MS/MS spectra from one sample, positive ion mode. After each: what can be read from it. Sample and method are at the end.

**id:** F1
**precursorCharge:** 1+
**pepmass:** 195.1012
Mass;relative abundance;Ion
58.0655;165;
79.0544;71;C6H7+
103.0540;64;C8H7+ loss of C3H8O3
105.0699;39;
107.0490;999;C7H7O+ loss of C4H8O2
135.0441;467;C8H7O2+ loss of C3H8O
135.0802;342;C9H11O+ loss of C2H4O2
136.0475;43;
138.0661;78;
154.0625;69;
163.0752;702;C10H11O2+ loss of CH4O
167.0702;497;C9H11O3+ loss of C2H4
180.0777;66;
195.1014;580;precursor
Assignment: Likely formula C11H14O3 ([M+H]+, ion C11H15O3+). Estimated probability 0.72. RT 2.1 min.
Candidates for C11H14O3 [M+H]+, with the chance of each: 2,6-Dimethoxy-4-(1-propenyl)phenol, CC=Cc1cc(OC)c(O)c(OC)c1: 46% | COc1cc2c(c(OC)c1O)CCC2: 7% | 2,4-dimethoxy-6-[(E)-prop-1-enyl]phenol, CC=Cc1cc(OC)cc(OC)c1O: 3% | something else: 44%

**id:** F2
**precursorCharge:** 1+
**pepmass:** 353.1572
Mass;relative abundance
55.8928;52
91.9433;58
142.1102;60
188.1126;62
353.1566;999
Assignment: Best ion formula, uncertain: C16H26NaO7+. This scan alone may not settle the call. RT 4.9 min.

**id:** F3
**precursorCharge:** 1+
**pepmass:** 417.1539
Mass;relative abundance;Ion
93.1167;107;
144.0569;110;C10H8O+•
167.0700;781;C9H11O3+
181.0495;628;C9H9O4+
201.0559;232;
205.0855;148;C12H13O3+
207.1726;126;
233.0812;999;C13H13O4+
Assignment: Best ion formula, uncertain: C22H25O8+. Estimated probability 0.71. RT 3.0 min.

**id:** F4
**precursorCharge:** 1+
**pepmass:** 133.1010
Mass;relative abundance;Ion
64.9276;510;
74.9309;57;
79.0542;53;C6H7+ loss of C4H6
82.9284;250;
91.0543;356;C7H7+ loss of C3H6
92.9002;72;
105.0698;999;C8H9+ loss of C2H4
123.9556;105;
123.9643;423;
133.1010;922;precursor
Assignment: Ion formula C10H13+; adduct and structure open. This scan alone may not settle the call. Estimated probability 0.98. RT 4.4 min.

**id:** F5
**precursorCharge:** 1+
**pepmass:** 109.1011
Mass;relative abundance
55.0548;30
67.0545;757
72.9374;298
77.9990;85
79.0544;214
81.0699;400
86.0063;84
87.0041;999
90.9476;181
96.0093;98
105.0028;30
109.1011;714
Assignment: Ion formula C8H13+; adduct and structure open. This scan alone may not settle the call. RT 4.9 min.

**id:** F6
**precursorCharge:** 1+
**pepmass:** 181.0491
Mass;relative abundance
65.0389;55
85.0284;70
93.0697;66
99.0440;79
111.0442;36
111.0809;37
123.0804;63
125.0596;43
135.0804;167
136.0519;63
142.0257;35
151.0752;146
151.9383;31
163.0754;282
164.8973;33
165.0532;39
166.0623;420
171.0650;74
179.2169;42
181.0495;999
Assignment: Ion formula C9H9O4+; adduct and structure open. This scan alone may not settle the call. RT 2.2 min.

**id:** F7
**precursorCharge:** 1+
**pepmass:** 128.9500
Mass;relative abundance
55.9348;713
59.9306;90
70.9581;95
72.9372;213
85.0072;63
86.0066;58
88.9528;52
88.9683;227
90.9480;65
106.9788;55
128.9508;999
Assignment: Likely inorganic or metal-containing ion. Estimated probability 0.80. RT 5.7 min.

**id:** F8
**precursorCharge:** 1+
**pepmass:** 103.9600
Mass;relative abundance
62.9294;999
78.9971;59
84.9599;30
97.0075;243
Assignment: Likely inorganic or metal-containing ion. Estimated probability 0.80. RT 4.7 min.

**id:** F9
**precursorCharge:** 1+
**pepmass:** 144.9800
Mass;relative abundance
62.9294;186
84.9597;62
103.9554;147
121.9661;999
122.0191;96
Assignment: Likely inorganic or metal-containing ion. Estimated probability 0.80. RT 5.3 min.

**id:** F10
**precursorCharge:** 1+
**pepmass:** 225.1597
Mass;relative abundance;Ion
95.0489;118;C6H7O+
139.0761;28;C8H11O2+ loss of C4H10N2
185.0239;26;
207.1497;590;C12H19N2O+ loss of H2O
225.1600;999;precursor
Assignment: Likely formula C12H20N2O2 ([M+H]+, ion C12H21N2O2+). Estimated probability 0.72. RT 2.5 min.

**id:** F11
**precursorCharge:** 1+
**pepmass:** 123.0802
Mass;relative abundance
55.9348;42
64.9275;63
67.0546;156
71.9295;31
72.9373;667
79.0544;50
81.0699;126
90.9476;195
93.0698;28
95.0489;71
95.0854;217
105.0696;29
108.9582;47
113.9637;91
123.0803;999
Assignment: Likely formula C8H10O ([M+H]+, ion C8H11O+). RT 3.7 min.

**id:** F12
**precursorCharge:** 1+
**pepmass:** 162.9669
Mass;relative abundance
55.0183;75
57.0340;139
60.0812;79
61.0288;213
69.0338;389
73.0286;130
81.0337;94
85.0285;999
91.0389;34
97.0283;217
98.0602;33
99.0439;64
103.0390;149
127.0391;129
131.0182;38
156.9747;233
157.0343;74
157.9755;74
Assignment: Likely inorganic or metal-containing ion. This scan alone may not settle the call. Estimated probability 0.75. RT 0.2 min.

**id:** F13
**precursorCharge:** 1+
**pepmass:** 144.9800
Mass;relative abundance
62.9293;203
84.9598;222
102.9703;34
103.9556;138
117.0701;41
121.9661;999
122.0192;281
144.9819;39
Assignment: Likely inorganic or metal-containing ion. Estimated probability 0.80. RT 4.1 min.

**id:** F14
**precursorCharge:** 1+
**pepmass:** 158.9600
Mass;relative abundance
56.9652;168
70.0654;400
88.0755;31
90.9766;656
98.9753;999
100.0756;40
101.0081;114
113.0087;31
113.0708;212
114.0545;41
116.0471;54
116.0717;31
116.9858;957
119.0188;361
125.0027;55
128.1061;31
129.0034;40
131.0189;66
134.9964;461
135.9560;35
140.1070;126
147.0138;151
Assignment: Formula: undetermined. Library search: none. RT 0.2 min.

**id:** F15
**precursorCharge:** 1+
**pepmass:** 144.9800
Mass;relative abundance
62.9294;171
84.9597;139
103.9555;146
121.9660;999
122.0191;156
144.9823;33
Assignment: Likely inorganic or metal-containing ion. Estimated probability 0.80. RT 4.8 min.

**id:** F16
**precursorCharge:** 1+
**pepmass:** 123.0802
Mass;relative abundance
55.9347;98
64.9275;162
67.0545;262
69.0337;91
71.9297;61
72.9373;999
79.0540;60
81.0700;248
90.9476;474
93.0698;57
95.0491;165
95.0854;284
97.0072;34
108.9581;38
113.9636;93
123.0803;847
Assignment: Likely formula C8H10O ([M+H]+, ion C8H11O+). RT 2.7 min.

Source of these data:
Sample origin: Homo sapiens
Instrument: Q Exactive
Method: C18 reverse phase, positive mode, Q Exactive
Treatment: sleep restriction/sleep loss
Time: visit 2
Extract: ethanol-water (9:1)
Material: stool
Dataset: ONR Primary - Stool
MassIVE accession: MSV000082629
